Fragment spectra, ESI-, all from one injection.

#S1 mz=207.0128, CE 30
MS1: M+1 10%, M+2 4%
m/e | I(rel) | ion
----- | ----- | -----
56.897 | 0.008 | 
79.958 | 0.012 | 
80.965 | 0.017 | HO3S-
99.054 | 0.007 | 
130.895 | 0.008 | 
143.051 | 0.049 | C10H7O- (O2S lost)
144.055 | 0.007 | 
198.231 | 0.009 | 
207.013 | 1.000 | C10H7O3S- precursor
Interpretation: [M-H]- of C10H8O3S; best candidate, uncertain: 1-naphthalenesulfonate, O=S(=O)(O)c1cccc2ccccc12. tR 3.6 min.
Ranked candidates for C10H8O3S [M-H]-: 1-naphthalenesulfonate, O=S(=O)(O)c1cccc2ccccc12 0.61; 2-Naphthalenesulfonic acid, O=S(=O)(O)c1ccc2ccccc2c1 0.34; other 0.05

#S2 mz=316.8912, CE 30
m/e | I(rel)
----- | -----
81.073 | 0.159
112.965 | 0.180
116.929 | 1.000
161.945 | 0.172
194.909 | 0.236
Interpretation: Reads as inorganic or metal-containing ion. tR 3.6 min.

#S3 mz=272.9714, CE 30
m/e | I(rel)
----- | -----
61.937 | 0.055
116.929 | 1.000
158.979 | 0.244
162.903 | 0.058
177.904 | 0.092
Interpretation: Reads as inorganic or metal-containing ion. The spectrum may be mixed. tR 3.7 min.

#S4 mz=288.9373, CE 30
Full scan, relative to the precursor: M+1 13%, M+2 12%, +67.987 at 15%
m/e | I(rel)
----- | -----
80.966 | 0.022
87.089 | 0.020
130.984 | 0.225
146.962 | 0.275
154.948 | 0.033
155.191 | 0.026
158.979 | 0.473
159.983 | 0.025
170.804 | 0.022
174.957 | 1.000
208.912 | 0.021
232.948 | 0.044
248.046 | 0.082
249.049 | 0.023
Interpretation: Reads as inorganic or metal-containing ion. tR 3.6 min.

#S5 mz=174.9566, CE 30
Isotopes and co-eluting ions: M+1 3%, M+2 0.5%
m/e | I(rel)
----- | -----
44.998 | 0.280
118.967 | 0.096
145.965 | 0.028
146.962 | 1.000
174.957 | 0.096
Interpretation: Reads as inorganic or metal-containing ion. tR 3.6 min.

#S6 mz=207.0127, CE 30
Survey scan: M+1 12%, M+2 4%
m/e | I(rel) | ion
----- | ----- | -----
80.966 | 0.041 | HO3S-
107.097 | 0.020 | 
143.051 | 0.036 | C10H7O- (O2S lost)
207.013 | 1.000 | C10H7O3S- precursor
Interpretation: C10H7O3S-; most likely C10H8O3S as [M-H]-. No structure assigned. tR 3.6 min.
Ranked candidates for C10H8O3S [M-H]-: 2-Naphthalenesulfonic acid, O=S(=O)(O)c1ccc2ccccc2c1 0.34; 1-naphthalenesulfonate, O=S(=O)(O)c1cccc2ccccc12 0.09; other 0.57

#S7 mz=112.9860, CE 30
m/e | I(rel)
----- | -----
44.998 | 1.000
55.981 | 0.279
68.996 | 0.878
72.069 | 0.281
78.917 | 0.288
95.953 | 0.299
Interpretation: Ion formula C2F3O2-; adduct and structure open. Much of the strong signal is not assigned to this ion. tR 3.6 min.

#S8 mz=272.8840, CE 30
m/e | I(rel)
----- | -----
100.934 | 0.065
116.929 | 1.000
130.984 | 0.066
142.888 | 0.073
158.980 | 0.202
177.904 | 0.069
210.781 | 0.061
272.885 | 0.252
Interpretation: Reads as inorganic or metal-containing ion. tR 3.7 min.

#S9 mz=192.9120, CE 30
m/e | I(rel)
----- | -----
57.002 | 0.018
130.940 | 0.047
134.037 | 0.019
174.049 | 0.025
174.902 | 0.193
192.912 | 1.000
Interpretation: Reads as inorganic or metal-containing ion. tR 3.6 min.

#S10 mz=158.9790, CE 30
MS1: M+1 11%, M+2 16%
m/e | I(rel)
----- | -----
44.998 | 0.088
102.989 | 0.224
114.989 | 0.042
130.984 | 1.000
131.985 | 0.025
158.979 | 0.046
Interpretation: Probably not a sample metabolite as such: magnesium adduct ion, MgC3H3O6-. tR 3.6 min.

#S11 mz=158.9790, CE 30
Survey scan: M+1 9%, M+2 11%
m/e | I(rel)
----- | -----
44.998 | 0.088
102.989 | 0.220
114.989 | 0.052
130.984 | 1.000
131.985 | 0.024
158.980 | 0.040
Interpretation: Probably not a sample metabolite as such: magnesium adduct ion, MgC3H3O6-. tR 3.7 min.

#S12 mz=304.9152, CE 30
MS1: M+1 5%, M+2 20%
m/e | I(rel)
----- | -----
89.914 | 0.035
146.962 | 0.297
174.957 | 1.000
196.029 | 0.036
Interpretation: Reads as inorganic or metal-containing ion. tR 3.6 min.

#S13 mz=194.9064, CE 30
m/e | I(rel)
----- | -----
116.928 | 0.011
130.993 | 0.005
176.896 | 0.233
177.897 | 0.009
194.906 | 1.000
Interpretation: Reads as inorganic or metal-containing ion. tR 3.7 min.

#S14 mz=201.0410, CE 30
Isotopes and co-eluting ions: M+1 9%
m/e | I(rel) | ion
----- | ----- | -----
111.010 | 0.733 | C5H3O3- (C3H6O3 lost)
118.098 | 0.281 | 
186.825 | 0.297 | 
201.041 | 1.000 | C8H9O6- precursor
Interpretation: C8H9O6-; most likely C8H10O6 as [M-H]-. No structure assigned. tR 3.6 min.
Ranked candidates for C8H10O6 [M-H]-: Ethyl aconitate, CCOC(=O)C=C(CC(=O)O)C(=O)O 0.10; COC(=O)C1C2OC2C(O)C2OC21O 0.04; other 0.86

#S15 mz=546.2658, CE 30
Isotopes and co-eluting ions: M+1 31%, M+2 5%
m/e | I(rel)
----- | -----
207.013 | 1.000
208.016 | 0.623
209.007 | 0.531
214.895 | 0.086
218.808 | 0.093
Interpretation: Ranked ion formulas (unconfirmed): C28H40N3O6S-, score 0.24. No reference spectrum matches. tR 3.7 min.

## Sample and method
Mass spectrometer: Thermo Orbitrap Exploris 120
Strain: isolate FR1
Treatment: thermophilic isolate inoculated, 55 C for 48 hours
Material: sterilized milk culture
Group: thermophile
Method: negative ion mode
This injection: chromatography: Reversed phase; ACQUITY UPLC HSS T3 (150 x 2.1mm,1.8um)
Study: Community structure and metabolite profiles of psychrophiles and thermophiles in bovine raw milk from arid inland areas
